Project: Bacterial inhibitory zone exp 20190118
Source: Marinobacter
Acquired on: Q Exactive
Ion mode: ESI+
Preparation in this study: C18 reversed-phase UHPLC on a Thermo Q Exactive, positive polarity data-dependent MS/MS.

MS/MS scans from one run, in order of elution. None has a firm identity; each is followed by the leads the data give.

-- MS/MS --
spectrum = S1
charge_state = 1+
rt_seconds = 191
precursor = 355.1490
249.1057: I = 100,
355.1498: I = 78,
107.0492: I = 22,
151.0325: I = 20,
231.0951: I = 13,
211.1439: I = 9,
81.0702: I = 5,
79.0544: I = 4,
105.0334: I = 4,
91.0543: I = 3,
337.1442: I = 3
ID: Likely formula C20H22N2O2S ([M+H]+, ion C20H23N2O2S+).
Peak assignments: 355.1498 = C20H23N2O2S+ precursor | 249.1057 = C13H17N2OS+ (loss of C7H6O) | 231.0951 = C13H15N2S+ (loss of C7H8O2) | 151.0325 = C7H7N2S+ | 107.0492 = C7H7O+ | 81.0702 = C6H9+ | 79.0544 = C6H7+

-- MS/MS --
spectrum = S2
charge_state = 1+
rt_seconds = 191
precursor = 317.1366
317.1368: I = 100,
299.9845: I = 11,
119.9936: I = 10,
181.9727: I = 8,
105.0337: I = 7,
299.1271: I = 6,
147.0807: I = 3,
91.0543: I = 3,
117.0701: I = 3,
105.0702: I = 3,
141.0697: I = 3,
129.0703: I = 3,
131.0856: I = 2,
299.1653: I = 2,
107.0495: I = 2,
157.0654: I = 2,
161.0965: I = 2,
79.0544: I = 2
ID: Best ion formula, uncertain: C16H22NaO5+. This ion alone may not settle the call.
Peak assignments: 317.1368 = C16H22NaO5+ precursor | 299.1271 = C16H20NaO4+ (loss of H2O) | 161.0965 = C11H13O+ (loss of C5H9NaO4) | 157.0654 = C11H9O+ (loss of C5H13NaO4) | 147.0807 = C10H11O+ (loss of C6H11NaO4) | 141.0697 = C11H9+ (loss of C5H13NaO5) | 131.0856 = C10H11+ (loss of C6H11NaO5) | 129.0703 = C10H9+ (loss of C6H13NaO5) | 117.0701 = C9H9+ | 107.0495 = C7H7O+ | 105.0702 = C8H9+ | 105.0337 = C7H5O+ | 91.0543 = C7H7+ | 79.0544 = C6H7+

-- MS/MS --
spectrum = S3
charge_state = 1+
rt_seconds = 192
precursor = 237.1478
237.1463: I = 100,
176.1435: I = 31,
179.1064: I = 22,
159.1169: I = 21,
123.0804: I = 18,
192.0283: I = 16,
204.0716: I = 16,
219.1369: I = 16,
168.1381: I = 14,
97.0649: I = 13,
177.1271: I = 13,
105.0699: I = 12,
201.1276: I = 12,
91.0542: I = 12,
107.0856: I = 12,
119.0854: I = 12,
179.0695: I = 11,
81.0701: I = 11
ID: Likely formula C14H20O3 ([M+H]+, ion C14H21O3+).
Peak assignments: 237.1463 = C14H21O3+ precursor | 219.1369 = C14H19O2+ (loss of H2O) | 201.1276 = C14H17O+ (loss of 2 H2O) | 179.1064 = C11H15O2+ (loss of C3H6O) | 179.0695 = C10H11O3+ (loss of C4H10) | 177.1271 = C12H17O+ (loss of C2H4O2) | 159.1169 = C12H15+ (loss of C2H6O3) | 123.0804 = C8H11O+ (loss of C6H10O2) | 119.0854 = C9H11+ (loss of C5H10O3) | 107.0856 = C8H11+ (loss of C6H10O3) | 105.0699 = C8H9+ (loss of C6H12O3) | 97.0649 = C6H9O+ (loss of C8H12O2) | 91.0542 = C7H7+ (loss of C7H14O3) | 81.0701 = C6H9+ (loss of C8H12O3)

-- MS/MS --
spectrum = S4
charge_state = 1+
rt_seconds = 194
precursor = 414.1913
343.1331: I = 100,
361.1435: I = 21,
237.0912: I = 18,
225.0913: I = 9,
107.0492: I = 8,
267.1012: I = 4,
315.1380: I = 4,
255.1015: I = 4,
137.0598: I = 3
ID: Tentatively OCc1cc(CO)c(O)c(Cc2cc(Cc3cccc(CO)c3O)ccc2O)c1 or a related isomer (C23H24O6, [M+NH4]+).
Peak assignments: 361.1435 = C23H21O4+ (loss of 2 H2O + NH3) | 343.1331 = C23H19O3+ (loss of H9NO3) | 315.1380 = C22H19O2+ (loss of CH9NO4) | 267.1012 = C17H15O3+ (loss of C6H13NO3) | 255.1015 = C16H15O3+ (loss of C7H13NO3) | 237.0912 = C16H13O2+ (loss of C7H15NO4) | 225.0913 = C15H13O2+ (loss of C8H15NO4) | 107.0492 = C7H7O+

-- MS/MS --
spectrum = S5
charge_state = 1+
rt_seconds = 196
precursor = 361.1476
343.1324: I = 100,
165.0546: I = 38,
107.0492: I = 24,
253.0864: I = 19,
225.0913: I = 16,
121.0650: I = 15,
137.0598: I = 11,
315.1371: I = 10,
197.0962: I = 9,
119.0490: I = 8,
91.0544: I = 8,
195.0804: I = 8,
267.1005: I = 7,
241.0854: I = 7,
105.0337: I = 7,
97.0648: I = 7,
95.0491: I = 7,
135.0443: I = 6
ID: Likely formula C23H20O4 ([M+H]+, ion C23H21O4+).
Peak assignments: 343.1324 = C23H19O3+ (loss of H2O) | 315.1371 = C22H19O2+ (loss of CH2O2) | 267.1005 = C17H15O3+ (loss of C6H6O) | 253.0864 = C16H13O3+ (loss of C7H8O) | 241.0854 = C15H13O3+ (loss of C8H8O) | 225.0913 = C15H13O2+ (loss of C8H8O2) | 197.0962 = C14H13O+ (loss of C9H8O3) | 195.0804 = C14H11O+ (loss of C9H10O3) | 165.0546 = C9H9O3+ (loss of C14H12O) | 137.0598 = C8H9O2+ | 135.0443 = C8H7O2+ | 121.0650 = C8H9O+ | 119.0490 = C8H7O+ | 107.0492 = C7H7O+ | 105.0337 = C7H5O+ | 97.0648 = C6H9O+ | 95.0491 = C6H7O+ | 91.0544 = C7H7+

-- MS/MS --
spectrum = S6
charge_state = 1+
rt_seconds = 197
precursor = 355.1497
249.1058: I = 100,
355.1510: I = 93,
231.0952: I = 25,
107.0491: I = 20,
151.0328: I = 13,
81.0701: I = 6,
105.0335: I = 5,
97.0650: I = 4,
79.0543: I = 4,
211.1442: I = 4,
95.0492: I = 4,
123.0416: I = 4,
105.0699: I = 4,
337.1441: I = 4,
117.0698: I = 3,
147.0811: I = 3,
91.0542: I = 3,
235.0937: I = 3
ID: Likely formula C20H22N2O2S ([M+H]+, ion C20H23N2O2S+).
Peak assignments: 355.1510 = C20H23N2O2S+ precursor | 249.1058 = C13H17N2OS+ (loss of C7H6O) | 231.0952 = C13H15N2S+ (loss of C7H8O2) | 151.0328 = C7H7N2S+ | 107.0491 = C7H7O+ | 105.0335 = C7H5O+ | 97.0650 = C6H9O+ | 81.0701 = C6H9+ | 79.0543 = C6H7+

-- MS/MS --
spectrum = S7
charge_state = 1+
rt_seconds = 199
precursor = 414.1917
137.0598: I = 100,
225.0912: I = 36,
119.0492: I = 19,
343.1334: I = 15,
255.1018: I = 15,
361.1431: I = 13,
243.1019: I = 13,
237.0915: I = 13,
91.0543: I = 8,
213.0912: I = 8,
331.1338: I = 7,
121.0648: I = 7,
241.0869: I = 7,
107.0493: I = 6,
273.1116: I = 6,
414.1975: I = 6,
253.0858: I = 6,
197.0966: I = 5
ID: Tentatively OCc1cc(CO)c(O)c(Cc2cc(Cc3cccc(CO)c3O)ccc2O)c1 or a related isomer (C23H24O6, [M+NH4]+). Class: Benzene and substituted derivatives.
Peak assignments: 361.1431 = C23H21O4+ (loss of 2 H2O + NH3) | 343.1334 = C23H19O3+ (loss of H9NO3) | 331.1338 = C22H19O3+ (loss of CH9NO3) | 273.1116 = C16H17O4+ (loss of C7H11NO2) | 255.1018 = C16H15O3+ (loss of C7H13NO3) | 253.0858 = C16H13O3+ (loss of C7H15NO3) | 243.1019 = C15H15O3+ (loss of C8H13NO3) | 241.0869 = C15H13O3+ (loss of C8H15NO3) | 237.0915 = C16H13O2+ (loss of C7H15NO4) | 225.0912 = C15H13O2+ (loss of C8H15NO4) | 213.0912 = C14H13O2+ | 197.0966 = C14H13O+ | 137.0598 = C8H9O2+ | 121.0648 = C8H9O+ | 119.0492 = C8H7O+ | 107.0493 = C7H7O+ | 91.0543 = C7H7+

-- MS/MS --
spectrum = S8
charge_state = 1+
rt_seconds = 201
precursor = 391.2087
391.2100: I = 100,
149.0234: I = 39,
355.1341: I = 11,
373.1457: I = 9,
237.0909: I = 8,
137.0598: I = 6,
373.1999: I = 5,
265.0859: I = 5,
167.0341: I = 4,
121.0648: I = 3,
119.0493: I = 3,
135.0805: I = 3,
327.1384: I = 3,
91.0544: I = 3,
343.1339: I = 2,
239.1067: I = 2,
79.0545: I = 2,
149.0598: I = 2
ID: Mass differences fit H2O to 373.1999. By mass alone: 91.0544 C7H7+, 79.0545 C6H7+.

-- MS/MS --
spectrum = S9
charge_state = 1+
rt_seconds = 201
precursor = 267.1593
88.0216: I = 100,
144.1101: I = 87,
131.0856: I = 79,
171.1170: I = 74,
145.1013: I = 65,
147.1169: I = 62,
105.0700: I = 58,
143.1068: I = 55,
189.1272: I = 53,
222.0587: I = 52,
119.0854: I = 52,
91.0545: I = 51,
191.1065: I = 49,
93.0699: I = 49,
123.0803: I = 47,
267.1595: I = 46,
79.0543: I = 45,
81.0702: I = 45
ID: Best ion formula, uncertain: C15H23O4+.
Peak assignments: 267.1595 = C15H23O4+ precursor | 191.1065 = C12H15O2+ (loss of C3H8O2) | 189.1272 = C13H17O+ (loss of C2H6O3) | 171.1170 = C13H15+ (loss of C2H8O4) | 147.1169 = C11H15+ (loss of C4H8O4) | 145.1013 = C11H13+ (loss of C4H10O4) | 143.1068 = C8H15O2+ (loss of C7H8O2) | 131.0856 = C10H11+ (loss of C5H12O4) | 123.0803 = C8H11O+ (loss of C7H12O3) | 119.0854 = C9H11+ (loss of C6H12O4) | 105.0700 = C8H9+ (loss of C7H14O4) | 93.0699 = C7H9+ (loss of C8H14O4) | 91.0545 = C7H7+ (loss of C8H16O4) | 81.0702 = C6H9+ (loss of C9H14O4) | 79.0543 = C6H7+ (loss of C9H16O4)

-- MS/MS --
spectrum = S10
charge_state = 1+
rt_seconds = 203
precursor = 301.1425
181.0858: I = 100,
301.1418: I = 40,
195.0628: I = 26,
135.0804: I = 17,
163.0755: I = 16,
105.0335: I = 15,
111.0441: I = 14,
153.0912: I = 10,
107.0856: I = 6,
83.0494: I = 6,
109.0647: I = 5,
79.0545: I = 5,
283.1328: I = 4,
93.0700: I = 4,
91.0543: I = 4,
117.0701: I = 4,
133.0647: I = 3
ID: Best ion formula, uncertain: C18H21O4+.
Peak assignments: 301.1418 = C18H21O4+ precursor | 283.1328 = C18H19O3+ (loss of H2O) | 181.0858 = C10H13O3+ (loss of C8H8O) | 163.0755 = C10H11O2+ (loss of C8H10O2) | 153.0912 = C9H13O2+ (loss of C9H8O2) | 135.0804 = C9H11O+ (loss of C9H10O3) | 111.0441 = C6H7O2+ (loss of C12H14O2) | 109.0647 = C7H9O+ (loss of C11H12O3) | 107.0856 = C8H11+ (loss of C10H10O4) | 105.0335 = C7H5O+ (loss of C11H16O3) | 83.0494 = C5H7O+ | 79.0545 = C6H7+

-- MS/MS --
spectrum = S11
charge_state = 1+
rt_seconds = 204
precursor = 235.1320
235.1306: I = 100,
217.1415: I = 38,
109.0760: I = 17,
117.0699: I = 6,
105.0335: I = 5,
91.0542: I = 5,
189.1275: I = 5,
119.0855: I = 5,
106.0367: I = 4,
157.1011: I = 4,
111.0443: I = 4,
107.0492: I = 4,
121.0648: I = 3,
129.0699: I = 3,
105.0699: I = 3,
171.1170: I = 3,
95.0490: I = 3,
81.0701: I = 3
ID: Best ion formula, uncertain: C12H20NaO3+. This ion alone may not settle the call.

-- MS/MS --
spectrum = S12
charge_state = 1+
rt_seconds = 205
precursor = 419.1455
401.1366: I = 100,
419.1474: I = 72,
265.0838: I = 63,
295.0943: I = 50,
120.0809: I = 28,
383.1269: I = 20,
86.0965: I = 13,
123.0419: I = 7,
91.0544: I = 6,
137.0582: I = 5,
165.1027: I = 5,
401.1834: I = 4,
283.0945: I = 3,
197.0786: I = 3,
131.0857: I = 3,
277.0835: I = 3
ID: Formula candidates: C20H23N2O8+ (score 0.66, explains 90%). The first would be C20H22N2O8 as [M+H]+. If C20H23N2O8+: assigned ions: 401.1366 C20H21N2O7+, 383.1269 C20H19N2O6+, 165.1027 C9H13N2O+, 120.0809 C8H10N+, 91.0544 C7H7+, 86.0965 C5H12N+. Mass differences fit H2O to 401.1366, 2 H2O to 383.1269.

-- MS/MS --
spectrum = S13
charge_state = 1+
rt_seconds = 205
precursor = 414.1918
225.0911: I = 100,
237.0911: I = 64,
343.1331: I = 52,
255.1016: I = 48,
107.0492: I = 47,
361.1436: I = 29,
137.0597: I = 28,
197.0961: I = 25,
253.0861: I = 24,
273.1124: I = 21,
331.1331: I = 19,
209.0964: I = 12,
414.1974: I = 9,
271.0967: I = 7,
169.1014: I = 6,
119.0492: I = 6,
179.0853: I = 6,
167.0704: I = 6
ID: Tentatively OCc1cc(CO)c(O)c(Cc2cc(Cc3cccc(CO)c3O)ccc2O)c1 or a related isomer (C23H24O6, [M+NH4]+). Class: Benzene and substituted derivatives.
Peak assignments: 361.1436 = C23H21O4+ (loss of 2 H2O + NH3) | 343.1331 = C23H19O3+ (loss of H9NO3) | 331.1331 = C22H19O3+ (loss of CH9NO3) | 273.1124 = C16H17O4+ (loss of C7H11NO2) | 271.0967 = C16H15O4+ (loss of C7H13NO2) | 255.1016 = C16H15O3+ (loss of C7H13NO3) | 253.0861 = C16H13O3+ (loss of C7H15NO3) | 237.0911 = C16H13O2+ (loss of C7H15NO4) | 225.0911 = C15H13O2+ (loss of C8H15NO4) | 209.0964 = C15H13O+ | 197.0961 = C14H13O+ | 179.0853 = C14H11+ | 169.1014 = C13H13+ | 167.0704 = C9H11O3+ | 137.0597 = C8H9O2+ | 119.0492 = C8H7O+ | 107.0492 = C7H7O+

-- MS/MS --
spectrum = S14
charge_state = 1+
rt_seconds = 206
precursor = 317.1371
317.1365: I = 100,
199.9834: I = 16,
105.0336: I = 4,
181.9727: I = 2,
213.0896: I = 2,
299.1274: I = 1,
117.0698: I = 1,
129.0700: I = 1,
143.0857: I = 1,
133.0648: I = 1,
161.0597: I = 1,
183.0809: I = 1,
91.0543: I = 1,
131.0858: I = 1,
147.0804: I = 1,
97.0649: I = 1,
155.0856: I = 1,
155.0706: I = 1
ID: By mass alone: 155.0856 C12H11+, 143.0857 C11H11+, 131.0858 C10H11+, 129.0700 C10H9+, 91.0543 C7H7+.

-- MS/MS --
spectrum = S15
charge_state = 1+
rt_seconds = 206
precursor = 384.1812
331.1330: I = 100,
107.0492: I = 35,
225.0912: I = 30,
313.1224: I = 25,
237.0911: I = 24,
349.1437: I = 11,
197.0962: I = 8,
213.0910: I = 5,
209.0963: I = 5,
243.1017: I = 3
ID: Tentatively 2,6-bis[[2-hydroxy-3-(hydroxymethyl)phenyl]methyl]phenol, OCc1cccc(Cc2cccc(Cc3cccc(CO)c3O)c2O)c1O or a related isomer (C22H22O5, [M+NH4]+).
Peak assignments: 349.1437 = C22H21O4+ (loss of H2O + NH3) | 331.1330 = C22H19O3+ (loss of 2 H2O + NH3) | 313.1224 = C22H17O2+ (loss of H9NO3) | 237.0911 = C16H13O2+ (loss of C6H13NO3) | 225.0912 = C15H13O2+ (loss of C7H13NO3) | 213.0910 = C14H13O2+ (loss of C8H13NO3) | 209.0963 = C15H13O+ (loss of C7H13NO4) | 197.0962 = C14H13O+ (loss of C8H13NO4) | 107.0492 = C7H7O+
Chance of each structure for C22H22O5 [M+NH4]+: 2,6-bis[[2-hydroxy-3-(hydroxymethyl)phenyl]methyl]phenol, OCc1cccc(Cc2cccc(Cc3cccc(CO)c3O)c2O)c1O 0.41 | 2,4-bis[[4-hydroxy-3-(hydroxymethyl)phenyl]methyl]phenol, OCc1cc(Cc2ccc(O)c(Cc3ccc(O)c(CO)c3)c2)ccc1O 0.09 | other 0.50

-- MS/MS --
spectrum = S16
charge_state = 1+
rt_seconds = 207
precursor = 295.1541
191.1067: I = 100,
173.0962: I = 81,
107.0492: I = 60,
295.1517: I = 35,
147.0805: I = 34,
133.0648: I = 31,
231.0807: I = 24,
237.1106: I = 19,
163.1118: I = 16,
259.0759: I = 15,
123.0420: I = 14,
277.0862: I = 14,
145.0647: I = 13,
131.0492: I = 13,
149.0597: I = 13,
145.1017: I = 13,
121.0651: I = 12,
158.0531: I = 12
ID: Likely formula C16H22O5 ([M+H]+, ion C16H23O5+).
Peak assignments: 295.1517 = C16H23O5+ precursor | 237.1106 = C13H17O4+ (loss of C3H6O) | 191.1067 = C12H15O2+ (loss of C4H8O3) | 173.0962 = C12H13O+ (loss of C4H10O4) | 163.1118 = C11H15O+ (loss of C5H8O4) | 149.0597 = C9H9O2+ (loss of C7H14O3) | 147.0805 = C10H11O+ (loss of C6H12O4) | 145.1017 = C11H13+ (loss of C5H10O5) | 145.0647 = C10H9O+ (loss of C6H14O4) | 133.0648 = C9H9O+ (loss of C7H14O4) | 131.0492 = C9H7O+ (loss of C7H16O4) | 121.0651 = C8H9O+ (loss of C8H14O4) | 107.0492 = C7H7O+ (loss of C9H16O4)

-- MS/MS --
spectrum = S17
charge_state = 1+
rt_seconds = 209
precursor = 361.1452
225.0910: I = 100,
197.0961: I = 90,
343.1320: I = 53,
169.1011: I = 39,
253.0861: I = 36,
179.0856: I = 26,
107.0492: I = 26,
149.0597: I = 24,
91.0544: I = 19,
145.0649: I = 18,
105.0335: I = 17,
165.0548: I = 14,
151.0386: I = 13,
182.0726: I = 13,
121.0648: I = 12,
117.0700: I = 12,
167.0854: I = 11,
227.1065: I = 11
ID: Likely formula C23H20O4 ([M+H]+, ion C23H21O4+).
Peak assignments: 343.1320 = C23H19O3+ (loss of H2O) | 253.0861 = C16H13O3+ (loss of C7H8O) | 227.1065 = C15H15O2+ (loss of C8H6O2) | 225.0910 = C15H13O2+ (loss of C8H8O2) | 197.0961 = C14H13O+ (loss of C9H8O3) | 179.0856 = C14H11+ (loss of C9H10O4) | 169.1011 = C13H13+ (loss of C10H8O4) | 167.0854 = C13H11+ (loss of C10H10O4) | 165.0548 = C9H9O3+ (loss of C14H12O) | 151.0386 = C8H7O3+ | 149.0597 = C9H9O2+ | 145.0649 = C10H9O+ | 121.0648 = C8H9O+ | 117.0700 = C9H9+ | 107.0492 = C7H7O+ | 105.0335 = C7H5O+ | 91.0544 = C7H7+

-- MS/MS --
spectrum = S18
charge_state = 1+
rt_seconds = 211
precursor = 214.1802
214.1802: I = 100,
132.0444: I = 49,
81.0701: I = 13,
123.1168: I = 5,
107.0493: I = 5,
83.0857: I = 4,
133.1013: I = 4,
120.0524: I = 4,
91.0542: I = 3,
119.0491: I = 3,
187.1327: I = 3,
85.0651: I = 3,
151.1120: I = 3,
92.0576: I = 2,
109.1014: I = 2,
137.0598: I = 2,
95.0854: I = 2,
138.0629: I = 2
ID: Best ion formula, uncertain: C12H24NO2+.

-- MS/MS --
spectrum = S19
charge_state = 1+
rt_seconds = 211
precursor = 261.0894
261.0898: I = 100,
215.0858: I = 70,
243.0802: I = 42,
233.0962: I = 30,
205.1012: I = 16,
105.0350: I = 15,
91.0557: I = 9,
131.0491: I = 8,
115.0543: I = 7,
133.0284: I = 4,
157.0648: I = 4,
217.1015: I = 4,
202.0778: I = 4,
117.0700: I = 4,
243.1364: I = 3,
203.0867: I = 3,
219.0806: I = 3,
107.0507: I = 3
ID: Best ion formula, uncertain: C18H13O2+.
Peak assignments: 261.0898 = C18H13O2+ precursor | 243.0802 = C18H11O+ (loss of H2O) | 233.0962 = C17H13O+ (loss of CO) | 219.0806 = C16H11O+ (loss of C2H2O) | 217.1015 = C17H13+ (loss of CO2) | 215.0858 = C17H11+ (loss of CH2O2) | 205.1012 = C16H13+ (loss of C2O2) | 203.0867 = C16H11+ (loss of C2H2O2) | 157.0648 = C11H9O+ (loss of C7H4O) | 133.0284 = C8H5O2+ (loss of C10H8) | 131.0491 = C9H7O+ (loss of C9H6O) | 115.0543 = C9H7+ (loss of C9H6O2) | 107.0507 = C7H7O+ (loss of C11H6O) | 105.0350 = C7H5O+ (loss of C11H8O) | 91.0557 = C7H7+ (loss of C11H6O2)

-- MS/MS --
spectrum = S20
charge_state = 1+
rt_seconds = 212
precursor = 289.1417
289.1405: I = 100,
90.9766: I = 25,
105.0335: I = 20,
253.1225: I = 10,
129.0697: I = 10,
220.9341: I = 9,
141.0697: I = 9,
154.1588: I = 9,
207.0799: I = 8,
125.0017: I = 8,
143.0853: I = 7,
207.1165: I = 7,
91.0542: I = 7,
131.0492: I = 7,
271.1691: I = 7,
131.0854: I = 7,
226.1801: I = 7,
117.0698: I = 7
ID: Mass differences fit 2 H2O to 253.1225, C6H10O4 to 143.0853. By mass alone: 154.1588 C10H20N+, 91.0542 C7H7+.

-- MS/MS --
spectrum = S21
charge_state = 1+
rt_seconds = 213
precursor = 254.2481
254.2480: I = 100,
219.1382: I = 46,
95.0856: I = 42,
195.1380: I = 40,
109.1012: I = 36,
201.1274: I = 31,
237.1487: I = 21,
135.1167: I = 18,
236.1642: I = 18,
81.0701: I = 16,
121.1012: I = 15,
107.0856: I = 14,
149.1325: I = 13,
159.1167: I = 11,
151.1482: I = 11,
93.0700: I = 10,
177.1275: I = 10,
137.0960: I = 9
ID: The ion is C16H32NO+. A better scan would help confirm this.

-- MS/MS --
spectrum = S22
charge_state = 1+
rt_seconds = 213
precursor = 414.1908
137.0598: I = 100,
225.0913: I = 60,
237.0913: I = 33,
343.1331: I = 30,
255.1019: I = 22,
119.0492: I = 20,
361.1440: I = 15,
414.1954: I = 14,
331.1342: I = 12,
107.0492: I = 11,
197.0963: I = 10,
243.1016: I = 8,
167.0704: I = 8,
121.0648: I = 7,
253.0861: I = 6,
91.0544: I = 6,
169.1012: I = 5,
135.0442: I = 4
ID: Tentatively OCc1cc(CO)c(O)c(Cc2cc(Cc3cccc(CO)c3O)ccc2O)c1 or a related isomer (C23H24O6, [M+NH4]+).
Peak assignments: 414.1954 = C23H28NO6+ precursor | 361.1440 = C23H21O4+ (loss of 2 H2O + NH3) | 343.1331 = C23H19O3+ (loss of H9NO3) | 331.1342 = C22H19O3+ (loss of CH9NO3) | 255.1019 = C16H15O3+ (loss of C7H13NO3) | 253.0861 = C16H13O3+ (loss of C7H15NO3) | 243.1016 = C15H15O3+ (loss of C8H13NO3) | 237.0913 = C16H13O2+ (loss of C7H15NO4) | 225.0913 = C15H13O2+ (loss of C8H15NO4) | 197.0963 = C14H13O+ | 169.1012 = C13H13+ | 167.0704 = C9H11O3+ | 137.0598 = C8H9O2+ | 135.0442 = C8H7O2+ | 121.0648 = C8H9O+ | 119.0492 = C8H7O+ | 107.0492 = C7H7O+ | 91.0544 = C7H7+

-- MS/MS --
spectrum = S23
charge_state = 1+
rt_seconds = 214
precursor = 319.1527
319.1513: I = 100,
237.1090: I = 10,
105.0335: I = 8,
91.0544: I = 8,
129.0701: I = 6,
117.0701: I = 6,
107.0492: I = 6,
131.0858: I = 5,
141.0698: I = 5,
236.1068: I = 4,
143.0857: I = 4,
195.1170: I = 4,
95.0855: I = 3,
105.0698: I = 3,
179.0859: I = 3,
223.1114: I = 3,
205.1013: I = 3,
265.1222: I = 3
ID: Mass differences fit 3 H2O to 265.1222. By mass alone: 143.0857 C11H11+, 141.0698 C11H9+, 131.0858 C10H11+, 129.0701 C10H9+, 117.0701 C9H9+, 95.0855 C7H11+, 91.0544 C7H7+.

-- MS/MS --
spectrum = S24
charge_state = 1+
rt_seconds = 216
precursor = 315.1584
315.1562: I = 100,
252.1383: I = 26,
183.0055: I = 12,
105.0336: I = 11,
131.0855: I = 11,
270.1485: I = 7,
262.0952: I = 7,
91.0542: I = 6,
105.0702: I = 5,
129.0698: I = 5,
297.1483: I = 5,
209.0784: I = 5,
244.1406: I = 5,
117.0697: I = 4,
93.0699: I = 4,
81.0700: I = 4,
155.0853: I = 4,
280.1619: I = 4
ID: The ion is C19H23O4+.
Peak assignments: 315.1562 = C19H23O4+ precursor | 297.1483 = C19H21O3+ (loss of H2O) | 155.0853 = C12H11+ (loss of C7H12O4) | 131.0855 = C10H11+ (loss of C9H12O4) | 129.0698 = C10H9+ (loss of C9H14O4) | 117.0697 = C9H9+ (loss of C10H14O4) | 105.0702 = C8H9+ | 105.0336 = C7H5O+ | 93.0699 = C7H9+ | 91.0542 = C7H7+ | 81.0700 = C6H9+

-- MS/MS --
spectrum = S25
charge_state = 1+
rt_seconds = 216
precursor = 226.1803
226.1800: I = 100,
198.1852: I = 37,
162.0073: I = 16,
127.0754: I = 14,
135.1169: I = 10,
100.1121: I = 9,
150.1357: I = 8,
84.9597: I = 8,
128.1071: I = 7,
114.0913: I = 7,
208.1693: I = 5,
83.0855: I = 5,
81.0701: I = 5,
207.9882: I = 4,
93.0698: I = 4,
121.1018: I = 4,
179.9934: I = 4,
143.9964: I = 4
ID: Likely formula C13H23NO2 ([M+H]+, ion C13H24NO2+).
Peak assignments: 226.1800 = C13H24NO2+ precursor | 208.1693 = C13H22NO+ (loss of H2O) | 198.1852 = C12H24NO+ (loss of CO) | 135.1169 = C10H15+ (loss of C3H9NO2) | 128.1071 = C7H14NO+ (loss of C6H10O) | 127.0754 = C7H11O2+ (loss of C6H13N) | 121.1018 = C9H13+ (loss of C4H11NO2) | 114.0913 = C6H12NO+ (loss of C7H12O) | 100.1121 = C6H14N+ (loss of C7H10O2) | 93.0698 = C7H9+ (loss of C6H15NO2) | 83.0855 = C6H11+ (loss of C7H13NO2) | 81.0701 = C6H9+ (loss of C7H15NO2)
